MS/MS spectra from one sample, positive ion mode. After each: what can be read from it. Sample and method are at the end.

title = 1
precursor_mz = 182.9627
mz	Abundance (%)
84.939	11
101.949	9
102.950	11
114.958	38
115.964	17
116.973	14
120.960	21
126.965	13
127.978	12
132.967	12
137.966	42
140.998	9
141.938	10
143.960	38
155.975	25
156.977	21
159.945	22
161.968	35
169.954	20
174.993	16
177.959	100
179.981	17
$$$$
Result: Likely inorganic or metal-containing ion. (p = 0.80). Observed at 780 s.

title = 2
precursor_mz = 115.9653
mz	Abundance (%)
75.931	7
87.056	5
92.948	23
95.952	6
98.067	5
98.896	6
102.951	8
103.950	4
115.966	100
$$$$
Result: Likely inorganic or metal-containing ion. (p = 0.65). Observed at 781 s.

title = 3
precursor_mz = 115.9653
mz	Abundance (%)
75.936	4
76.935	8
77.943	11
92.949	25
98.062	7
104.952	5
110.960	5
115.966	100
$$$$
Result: Likely inorganic or metal-containing ion. (p = 0.80). Observed at 782 s.

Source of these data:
Acquired on: maXis 4G
Study design: Plasma from portal vein and peripheral blood of germ-free and specific-pathogen-free mice was profiled to see how the gut microbiota shapes circulating metabolites such as bile acids. Each sample was run undiluted and at 10x dilution.
Run type: blank
Study: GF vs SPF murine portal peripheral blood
